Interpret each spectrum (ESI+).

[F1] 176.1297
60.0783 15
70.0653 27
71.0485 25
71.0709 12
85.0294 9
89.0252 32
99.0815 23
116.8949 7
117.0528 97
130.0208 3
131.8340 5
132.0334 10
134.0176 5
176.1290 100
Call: The ion is C8H18NO3+. A better scan would help confirm this. Observed at 1.5 min.

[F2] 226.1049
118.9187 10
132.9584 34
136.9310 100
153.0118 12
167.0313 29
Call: Best ion formula, uncertain: C9H17NNaO4+. This ion alone may not settle the call. Some main peaks are unassigned, so the spectrum may be mixed. Observed at 1.9 min.

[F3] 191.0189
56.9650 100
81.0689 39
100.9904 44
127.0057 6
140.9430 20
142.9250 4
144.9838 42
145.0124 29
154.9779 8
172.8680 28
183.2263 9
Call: Best ion formula, uncertain: C6H7O7+. A better scan would help confirm this. Some main peaks are unassigned, so the spectrum may be mixed. Observed at 2.4 min.

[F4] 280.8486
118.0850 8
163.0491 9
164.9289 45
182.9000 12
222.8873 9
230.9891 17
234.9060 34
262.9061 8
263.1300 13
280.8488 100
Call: Likely inorganic or metal-containing ion. Observed at 1.7 min.

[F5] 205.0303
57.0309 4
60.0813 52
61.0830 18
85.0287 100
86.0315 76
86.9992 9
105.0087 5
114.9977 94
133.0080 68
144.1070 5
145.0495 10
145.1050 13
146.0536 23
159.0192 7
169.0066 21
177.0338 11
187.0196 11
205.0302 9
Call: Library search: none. No formula scored well. Losses from the precursor: H2O to 187.0196, CO to 177.0338. Observed at 1.9 min.

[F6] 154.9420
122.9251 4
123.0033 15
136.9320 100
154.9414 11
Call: Likely inorganic or metal-containing ion. A better scan would help confirm this. Observed at 2.3 min.

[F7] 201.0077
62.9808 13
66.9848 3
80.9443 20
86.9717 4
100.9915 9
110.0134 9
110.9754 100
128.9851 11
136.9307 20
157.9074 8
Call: Likely inorganic or metal-containing ion. Observed at 2.0 min.

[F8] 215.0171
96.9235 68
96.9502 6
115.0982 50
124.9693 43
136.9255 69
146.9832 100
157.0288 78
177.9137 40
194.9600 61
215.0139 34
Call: Likely inorganic or metal-containing ion. Observed at 2.0 min.

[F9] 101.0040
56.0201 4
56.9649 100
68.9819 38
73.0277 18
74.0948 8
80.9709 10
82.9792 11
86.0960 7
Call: Likely inorganic or metal-containing ion. Observed at 2.0 min.

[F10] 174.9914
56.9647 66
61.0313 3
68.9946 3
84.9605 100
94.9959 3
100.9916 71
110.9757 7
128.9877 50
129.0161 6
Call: Reads as calcium adduct ion (CaC4H7O5+). Observed at 1.9 min.

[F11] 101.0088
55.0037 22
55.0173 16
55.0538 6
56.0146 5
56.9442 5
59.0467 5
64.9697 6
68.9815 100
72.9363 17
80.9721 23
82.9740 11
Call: Likely inorganic or metal-containing ion. Observed at 1.7 min.

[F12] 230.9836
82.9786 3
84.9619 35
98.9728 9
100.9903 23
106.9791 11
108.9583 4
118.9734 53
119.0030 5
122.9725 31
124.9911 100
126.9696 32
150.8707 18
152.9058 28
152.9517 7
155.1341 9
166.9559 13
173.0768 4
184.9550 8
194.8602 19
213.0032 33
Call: Likely inorganic or metal-containing ion. Observed at 2.4 min.

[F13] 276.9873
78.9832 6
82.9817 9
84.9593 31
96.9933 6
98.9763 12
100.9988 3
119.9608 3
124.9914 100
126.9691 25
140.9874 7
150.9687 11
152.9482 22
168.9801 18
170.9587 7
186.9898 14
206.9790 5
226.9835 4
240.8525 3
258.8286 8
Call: Likely inorganic or metal-containing ion. Observed at 2.3 min.

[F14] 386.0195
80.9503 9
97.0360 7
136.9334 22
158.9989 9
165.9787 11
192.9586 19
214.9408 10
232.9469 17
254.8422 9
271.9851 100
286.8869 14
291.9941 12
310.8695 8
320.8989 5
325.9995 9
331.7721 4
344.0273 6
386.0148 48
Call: Likely inorganic or metal-containing ion. Observed at 2.2 min.

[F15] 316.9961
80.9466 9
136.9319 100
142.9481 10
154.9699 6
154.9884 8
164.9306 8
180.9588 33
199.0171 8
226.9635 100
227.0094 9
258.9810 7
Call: Likely inorganic or metal-containing ion. Observed at 1.9 min.

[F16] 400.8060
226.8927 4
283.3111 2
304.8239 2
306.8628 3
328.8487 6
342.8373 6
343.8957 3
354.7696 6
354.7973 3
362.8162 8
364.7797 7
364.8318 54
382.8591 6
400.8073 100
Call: Likely inorganic or metal-containing ion. Observed at 1.5 min.

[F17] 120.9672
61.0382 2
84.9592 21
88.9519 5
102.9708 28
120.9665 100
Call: Likely inorganic or metal-containing ion. Observed at 2.3 min.

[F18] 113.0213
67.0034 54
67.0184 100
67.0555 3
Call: Best ion formula, uncertain: C3H6NaO3+. Observed at 1.9 min.

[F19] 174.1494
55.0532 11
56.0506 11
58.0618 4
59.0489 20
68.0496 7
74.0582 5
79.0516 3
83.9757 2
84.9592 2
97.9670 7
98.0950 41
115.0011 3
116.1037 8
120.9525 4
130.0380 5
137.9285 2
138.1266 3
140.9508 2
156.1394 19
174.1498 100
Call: The ion is C9H20NO2+. A better scan would help confirm this. Observed at 1.8 min.

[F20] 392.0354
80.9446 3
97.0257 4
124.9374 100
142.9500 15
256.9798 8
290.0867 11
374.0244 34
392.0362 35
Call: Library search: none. No formula scored well. Losses from the precursor: H2O to 374.0244. Observed at 2.1 min.

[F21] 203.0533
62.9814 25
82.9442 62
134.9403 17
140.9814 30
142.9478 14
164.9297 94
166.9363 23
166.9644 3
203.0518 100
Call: Likely inorganic or metal-containing ion. Observed at 1.8 min.

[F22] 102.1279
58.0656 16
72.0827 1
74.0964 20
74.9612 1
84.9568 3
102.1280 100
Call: [M+H]+ of C6H15N, probably Triethylamine, CCN(CC)CC. Class: Organonitrogen compounds. Observed at 1.9 min.
Peak assignments: 102.1280 C6H16N+ (precursor); 74.0964 C4H12N+ (C2H4 lost); 58.0656 C3H8N+ (C3H8 lost)
Chance of each structure for C6H15N [M+H]+: Triethylamine, CCN(CC)CC (76%); none of these (24%)

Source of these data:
Organism: Mus musculus
Instrument: 6545 Q-TOF LC/MS
This injection: extract: chloroform-methanol-water (1:3:1); treatment: untreated control; health: healthy; material: bronchoalveolar lavage fluid; latitude and longitude as deposited: 40.00 N, 83.02 W
Dataset: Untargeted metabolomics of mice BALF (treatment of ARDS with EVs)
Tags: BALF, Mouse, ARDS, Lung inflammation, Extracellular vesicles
